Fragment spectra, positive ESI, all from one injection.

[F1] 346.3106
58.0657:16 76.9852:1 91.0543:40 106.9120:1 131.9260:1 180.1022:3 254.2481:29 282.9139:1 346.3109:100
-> [M]+ of C23H40NO; a weak lead is CC(=O)CCCCCCCCCCCC[N+](C)(C)Cc1ccccc1 or something close to it. Retention time: 5.2 min.
Peak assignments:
  58.0657 C3H8N+
  91.0543 C7H7+
  254.2481 C16H32NO+ loss of C7H8
  346.3109 C23H40NO+ precursor
Chance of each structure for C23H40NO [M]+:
  0.62 CC(=O)CCCCCCCCCCCC[N+](C)(C)Cc1ccccc1
  0.38 something else

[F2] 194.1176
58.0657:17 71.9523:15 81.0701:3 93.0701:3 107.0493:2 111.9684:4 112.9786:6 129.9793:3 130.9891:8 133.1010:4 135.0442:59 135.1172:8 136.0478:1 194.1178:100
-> Likely formula C11H16NO2 ([M]+, ion C11H16NO2+). Retention time: 5.2 min.
Peak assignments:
  58.0657 C3H8N+ loss of C8H8O2
  81.0701 C6H9+ loss of C5H7NO2
  93.0701 C7H9+ loss of C4H7NO2
  133.1010 C10H13+ loss of CH3NO2
  135.0442 C8H7O2+ loss of C3H9N
  135.1172 C10H15+ loss of CHNO2
  194.1178 C11H16NO2+ precursor
Chance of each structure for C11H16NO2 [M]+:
  0.48 (4-carboxyphenyl)methyl-trimethylazanium, C[N+](C)(C)Cc1ccc(C(=O)O)cc1
  0.03 (3-carboxyphenyl)methyl-trimethylazanium, C[N+](C)(C)Cc1cccc(C(=O)O)c1
  0.49 something else

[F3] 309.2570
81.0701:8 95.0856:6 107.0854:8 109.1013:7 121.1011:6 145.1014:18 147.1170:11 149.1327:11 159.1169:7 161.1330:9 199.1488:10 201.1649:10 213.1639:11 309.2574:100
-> Ion formula probably C23H33+. Retention time: 5.2 min.
Peak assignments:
  81.0701 C6H9+
  95.0856 C7H11+
  107.0854 C8H11+
  109.1013 C8H13+
  121.1011 C9H13+ loss of C14H20
  145.1014 C11H13+ loss of C12H20
  147.1170 C11H15+ loss of C12H18
  149.1327 C11H17+ loss of C12H16
  159.1169 C12H15+ loss of C11H18
  161.1330 C12H17+ loss of C11H16
  199.1488 C15H19+ loss of C8H14
  201.1649 C15H21+ loss of C8H12
  213.1639 C16H21+ loss of C7H12
  309.2574 C23H33+ precursor

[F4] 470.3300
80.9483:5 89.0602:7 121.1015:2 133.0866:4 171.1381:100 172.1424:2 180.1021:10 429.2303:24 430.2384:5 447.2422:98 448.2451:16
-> Fragments with one fitting formula: 171.1381 C10H19O2+, 89.0602 C4H9O2+. Retention time: 5.2 min.

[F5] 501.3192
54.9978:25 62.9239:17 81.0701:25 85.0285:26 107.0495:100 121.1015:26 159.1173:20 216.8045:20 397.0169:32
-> Fragments with one fitting formula: 159.1173 C12H15+, 121.1015 C9H13+, 107.0495 C7H7O+, 85.0285 C4H5O2+, 81.0701 C6H9+. Retention time: 5.2 min.

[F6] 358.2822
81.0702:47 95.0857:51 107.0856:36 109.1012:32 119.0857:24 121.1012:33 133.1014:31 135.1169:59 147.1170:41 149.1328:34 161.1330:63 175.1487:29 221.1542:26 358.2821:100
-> Fragments with one fitting formula: 161.1330 C12H17+, 149.1328 C11H17+, 147.1170 C11H15+, 135.1169 C10H15+, 133.1014 C10H13+, 121.1012 C9H13+, 119.0857 C9H11+, 109.1012 C8H13+, 107.0856 C8H11+, 95.0857 C7H11+, 81.0702 C6H9+. Retention time: 5.3 min.

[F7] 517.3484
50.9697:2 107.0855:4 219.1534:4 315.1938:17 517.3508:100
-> Ion formula probably C26H49N2O8+. This scan alone may not settle the call. Retention time: 5.3 min.

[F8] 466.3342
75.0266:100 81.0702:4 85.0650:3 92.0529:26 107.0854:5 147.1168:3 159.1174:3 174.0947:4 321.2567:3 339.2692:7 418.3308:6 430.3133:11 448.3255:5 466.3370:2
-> [M+H]+ of C27H47NO3S; a weak lead is CSCCNC(=O)CCC(C)C1CCC2C3CCC4CC(O)CCC4(C)C3CC(O)C12C or something close to it. Retention time: 5.3 min.
Peak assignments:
  75.0266 C3H7S+
  81.0702 C6H9+
  92.0529 C3H10NS+
  107.0854 C8H11+
  174.0947 C8H16NOS+
  339.2692 C24H35O+ loss of C3H13NO2S
  418.3308 C26H44NO3+ loss of CH4S
  430.3133 C27H44NOS+ loss of 2 H2O
  448.3255 C27H46NO2S+ loss of H2O
  466.3370 C27H48NO3S+ precursor
Chance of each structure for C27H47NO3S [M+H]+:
  0.25 CSCCNC(=O)CCC(C)C1CCC2C3CCC4CC(O)CCC4(C)C3CC(O)C12C
  0.19 CSCCNC(=O)CCC(C)C1CCC2C3C(O)CC4CC(O)CCC4(C)C3CCC12C
  0.56 something else

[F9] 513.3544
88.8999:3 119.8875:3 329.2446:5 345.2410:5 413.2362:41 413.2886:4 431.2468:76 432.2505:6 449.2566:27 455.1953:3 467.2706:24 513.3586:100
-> Ion formula probably C30H50NaO5+. This scan alone may not settle the call. Much of the strong signal is not assigned to this ion. Retention time: 5.3 min.

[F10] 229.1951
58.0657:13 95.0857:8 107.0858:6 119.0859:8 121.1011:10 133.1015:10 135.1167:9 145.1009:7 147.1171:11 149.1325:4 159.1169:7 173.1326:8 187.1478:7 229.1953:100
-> Ion formula probably C17H25+. Retention time: 5.3 min.
Peak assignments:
  95.0857 C7H11+ loss of C10H14
  107.0858 C8H11+ loss of C9H14
  119.0859 C9H11+ loss of C8H14
  121.1011 C9H13+ loss of C8H12
  133.1015 C10H13+ loss of C7H12
  135.1167 C10H15+ loss of C7H10
  145.1009 C11H13+ loss of C6H12
  147.1171 C11H15+ loss of C6H10
  149.1325 C11H17+ loss of C6H8
  159.1169 C12H15+ loss of C5H10
  173.1326 C13H17+ loss of C4H8
  187.1478 C14H19+ loss of C3H6
  229.1953 C17H25+ precursor
Chance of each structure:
  0.06 CC12CCCC(O)(C1)C1CC3(CCCC3)C1C(O)C2 as [M+H-2H2O]+
  0.05 Acetylcedrene, CC(=O)C1=C(C)C2CC3(C1)C(C)CCC3C2(C)C as [M+H-H2O]+
  0.89 something else

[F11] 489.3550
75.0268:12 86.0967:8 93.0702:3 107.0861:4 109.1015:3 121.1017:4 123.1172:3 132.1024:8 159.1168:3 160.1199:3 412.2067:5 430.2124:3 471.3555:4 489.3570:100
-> Fragments with one fitting formula: 159.1168 C12H15+, 132.1024 C6H14NO2+, 123.1172 C9H15+, 121.1017 C9H13+, 109.1015 C8H13+, 107.0861 C8H11+, 93.0702 C7H9+, 86.0967 C5H12N+. Possible markers: 86.0967 (leucine or isoleucine immonium). Retention time: 5.4 min.

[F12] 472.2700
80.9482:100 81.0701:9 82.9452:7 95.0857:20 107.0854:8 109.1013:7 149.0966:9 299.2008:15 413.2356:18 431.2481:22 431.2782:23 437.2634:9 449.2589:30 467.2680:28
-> Fragments with one fitting formula: 149.0966 C10H13O+, 109.1013 C8H13+, 107.0854 C8H11+, 95.0857 C7H11+, 81.0701 C6H9+. Retention time: 5.4 min.

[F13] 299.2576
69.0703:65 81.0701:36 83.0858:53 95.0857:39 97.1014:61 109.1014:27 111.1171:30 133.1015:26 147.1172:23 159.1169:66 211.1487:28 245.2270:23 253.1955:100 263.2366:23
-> Ion formula probably C18H35O3+. Retention time: 5.4 min.
Peak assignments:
  69.0703 C5H9+
  81.0701 C6H9+
  83.0858 C6H11+
  95.0857 C7H11+
  97.1014 C7H13+
  109.1014 C8H13+ loss of C10H22O3
  111.1171 C8H15+ loss of C10H20O3
  133.1015 C10H13+ loss of C8H22O3
  147.1172 C11H15+ loss of C7H20O3
  159.1169 C12H15+ loss of C6H20O3
  245.2270 C18H29+ loss of 3 H2O
  263.2366 C18H31O+ loss of 2 H2O
Chance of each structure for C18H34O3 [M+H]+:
  0.07 FA 18:1+1O, CCCCCCCCC1OC1CCCCCCCC(=O)O
  0.93 something else

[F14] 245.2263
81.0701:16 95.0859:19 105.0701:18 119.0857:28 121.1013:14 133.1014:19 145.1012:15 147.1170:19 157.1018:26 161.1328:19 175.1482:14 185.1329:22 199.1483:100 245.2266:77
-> Composition C18H29+; not identified further. Retention time: 5.4 min.
Peak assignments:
  81.0701 C6H9+ loss of C12H20
  95.0859 C7H11+ loss of C11H18
  105.0701 C8H9+ loss of C10H20
  119.0857 C9H11+ loss of C9H18
  121.1013 C9H13+ loss of C9H16
  133.1014 C10H13+ loss of C8H16
  145.1012 C11H13+ loss of C7H16
  147.1170 C11H15+ loss of C7H14
  161.1328 C12H17+ loss of C6H12
  175.1482 C13H19+ loss of C5H10
  245.2266 C18H29+ precursor
Chance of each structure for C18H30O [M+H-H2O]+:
  0.30 octadeca-7,9,12,15-tetraen-6-ol, CCC=CCC=CCC=CC=CC(O)CCCCC
  0.19 octadeca-6,10,12,15-tetraen-9-ol, CCC=CCC=CC=CC(O)CC=CCCCCC
  0.08 octadeca-4,6,9,12-tetraen-3-ol, CCCCCC=CCC=CCC=CC=CC(O)CC
  0.04 octadeca-3,5,9,12-tetraen-7-ol, CCC=CC=CC(O)CC=CCC=CCCCCC
  0.39 something else

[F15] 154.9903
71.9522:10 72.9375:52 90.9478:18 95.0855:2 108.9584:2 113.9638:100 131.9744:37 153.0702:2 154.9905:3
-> Reads as inorganic or metal-containing ion. Retention time: 5.4 min.

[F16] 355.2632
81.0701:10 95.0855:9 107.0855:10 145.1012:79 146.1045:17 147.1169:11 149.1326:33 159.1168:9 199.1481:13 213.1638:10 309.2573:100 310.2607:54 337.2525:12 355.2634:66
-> Tentatively 12-Ketolithocholic acid, CC(CCC(=O)O)C1CCC2C3CCC4CC(O)CCC4(C)C3CC(=O)C12C (C24H38O4, [M+H-2H2O]+). Class: Steroids and steroid derivatives. Retention time: 5.4 min.
Peak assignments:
  81.0701 C6H9+
  95.0855 C7H11+
  107.0855 C8H11+
  145.1012 C11H13+
  147.1169 C11H15+
  149.1326 C11H17+
  159.1168 C12H15+ loss of C12H20O2
  199.1481 C15H19+ loss of C9H16O2
  213.1638 C16H21+ loss of C8H14O2
  309.2573 C23H33+ loss of CH2O2
  337.2525 C24H33O+ loss of H2O
  355.2634 C24H35O2+ precursor
Chance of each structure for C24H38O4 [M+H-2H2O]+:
  0.59 12-Ketolithocholic acid, CC(CCC(=O)O)C1CCC2C3CCC4CC(O)CCC4(C)C3CC(=O)C12C
  0.41 something else

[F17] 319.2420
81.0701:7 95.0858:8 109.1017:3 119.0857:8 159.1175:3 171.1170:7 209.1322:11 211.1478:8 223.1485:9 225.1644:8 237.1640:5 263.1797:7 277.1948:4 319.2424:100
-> Ion formula probably C24H31+. Retention time: 5.4 min.
Peak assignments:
  81.0701 C6H9+
  95.0858 C7H11+
  109.1017 C8H13+
  119.0857 C9H11+
  159.1175 C12H15+ loss of C12H16
  171.1170 C13H15+ loss of C11H16
  209.1322 C16H17+ loss of C8H14
  211.1478 C16H19+ loss of C8H12
  223.1485 C17H19+ loss of C7H12
  225.1644 C17H21+ loss of C7H10
  237.1640 C18H21+ loss of C6H10
  263.1797 C20H23+ loss of C4H8
  277.1948 C21H25+ loss of C3H6
  319.2424 C24H31+ precursor

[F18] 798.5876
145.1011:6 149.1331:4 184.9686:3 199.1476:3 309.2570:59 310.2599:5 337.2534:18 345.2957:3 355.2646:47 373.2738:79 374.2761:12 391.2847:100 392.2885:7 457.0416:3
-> [2M+NH4]+ of C24H38O4; a weak lead is 12-Ketolithocholic acid, CC(CCC(=O)O)C1CCC2C3CCC4CC(O)CCC4(C)C3CC(=O)C12C or something close to it. This ion alone may not settle the call. Retention time: 5.4 min.
Peak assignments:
  145.1011 C11H13+
  309.2570 C23H33+
  337.2534 C24H33O+
  355.2646 C24H35O2+
  373.2738 C24H37O3+
  391.2847 C24H39O4+

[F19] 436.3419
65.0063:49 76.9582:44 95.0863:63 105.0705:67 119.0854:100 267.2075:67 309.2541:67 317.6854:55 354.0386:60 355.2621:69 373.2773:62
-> Composition C26H46NO4+; not identified further. Retention time: 5.4 min.

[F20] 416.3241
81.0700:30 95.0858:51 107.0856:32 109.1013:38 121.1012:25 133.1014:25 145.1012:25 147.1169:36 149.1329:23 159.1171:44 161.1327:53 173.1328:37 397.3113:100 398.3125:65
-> Composition C27H43O3+; not identified further. What was isolated is the M+1 isotope of that ion. Retention time: 5.5 min.

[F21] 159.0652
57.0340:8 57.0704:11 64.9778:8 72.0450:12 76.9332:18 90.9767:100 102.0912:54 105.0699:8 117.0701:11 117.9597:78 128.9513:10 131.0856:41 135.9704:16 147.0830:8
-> Reads as inorganic or metal-containing ion. This scan alone may not settle the call. Retention time: 5.5 min.

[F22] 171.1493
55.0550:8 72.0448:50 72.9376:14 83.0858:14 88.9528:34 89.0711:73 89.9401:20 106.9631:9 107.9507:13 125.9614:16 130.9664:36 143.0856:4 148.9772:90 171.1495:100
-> Ion formula probably C9H19N2O+. Retention time: 5.5 min.

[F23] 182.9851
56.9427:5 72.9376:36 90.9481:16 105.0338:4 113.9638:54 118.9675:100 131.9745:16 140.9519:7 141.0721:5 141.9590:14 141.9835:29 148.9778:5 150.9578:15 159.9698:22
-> Reads as inorganic or metal-containing ion. Retention time: 5.5 min.

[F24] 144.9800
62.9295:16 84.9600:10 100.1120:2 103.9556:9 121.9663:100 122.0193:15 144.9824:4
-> Reads as inorganic or metal-containing ion. Retention time: 5.5 min.

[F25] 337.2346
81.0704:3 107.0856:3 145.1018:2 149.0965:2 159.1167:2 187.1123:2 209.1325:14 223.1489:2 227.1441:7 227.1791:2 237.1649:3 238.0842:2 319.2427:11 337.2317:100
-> Fragments with one fitting formula: 107.0856 C8H11+, 81.0704 C6H9+. Retention time: 5.5 min.

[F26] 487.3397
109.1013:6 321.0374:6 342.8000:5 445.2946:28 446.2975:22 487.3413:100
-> Likely formula C28H48O5 ([M+Na]+, ion C28H48NaO5+). Class: Steroids and steroid derivatives. Retention time: 5.6 min.
Peak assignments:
  109.1013 C8H13+
  445.2946 C25H42NaO5+ loss of C3H6
  487.3413 C28H48NaO5+ precursor
Chance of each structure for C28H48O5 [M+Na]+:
  0.35 COC1CC2CC(O)CCC2(C)C2CC(O)C3(C)C(C(C)CCC(=O)OC(C)C)CCC3C12
  0.65 something else

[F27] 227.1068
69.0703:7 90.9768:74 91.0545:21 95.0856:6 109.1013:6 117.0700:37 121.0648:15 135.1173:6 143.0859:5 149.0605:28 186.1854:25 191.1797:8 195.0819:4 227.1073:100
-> Composition C15H15O2+; not identified further. Retention time: 5.6 min.

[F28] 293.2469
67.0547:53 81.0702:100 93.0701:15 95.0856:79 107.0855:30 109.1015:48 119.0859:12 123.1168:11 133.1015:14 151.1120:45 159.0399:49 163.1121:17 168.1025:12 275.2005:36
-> A weak lead: FA 18:3 methyl ester, C19H32O2, [M+H]+. Retention time: 5.6 min.
Peak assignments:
  67.0547 C5H7+
  81.0702 C6H9+
  93.0701 C7H9+
  95.0856 C7H11+ loss of C12H22O2
  107.0855 C8H11+ loss of C11H22O2
  109.1015 C8H13+ loss of C11H20O2
  119.0859 C9H11+ loss of C10H22O2
  123.1168 C9H15+ loss of C10H18O2
  133.1015 C10H13+ loss of C9H20O2
  151.1120 C10H15O+ loss of C9H18O
  163.1121 C11H15O+ loss of C8H18O

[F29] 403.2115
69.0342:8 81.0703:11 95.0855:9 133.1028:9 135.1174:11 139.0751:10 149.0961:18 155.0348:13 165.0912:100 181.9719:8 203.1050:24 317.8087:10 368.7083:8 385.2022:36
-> Ion formula probably C23H31O6+. Retention time: 5.6 min.
Peak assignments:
  69.0342 C4H5O+
  81.0703 C6H9+
  95.0855 C7H11+
  135.1174 C10H15+
  139.0751 C8H11O2+
  149.0961 C10H13O+
  155.0348 C7H7O4+
  165.0912 C10H13O2+
  385.2022 C23H29O5+ loss of H2O
Chance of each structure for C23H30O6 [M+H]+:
  0.10 CCOc1cc(C2Oc3c(OCC)cc(CCCO)cc3C2CO)ccc1OC
  0.90 something else

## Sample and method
Organism or sample type: Rattus norvegicus
Acquired on: Q Exactive
Preparation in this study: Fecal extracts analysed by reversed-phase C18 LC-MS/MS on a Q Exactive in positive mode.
Run details: setting: normal light-dark cycle; treatment: control diet; material: feces
Dataset: ONR Primary - Rat - fecal
Keywords: ONR, Stool, metabolomics, sleep, GNPS
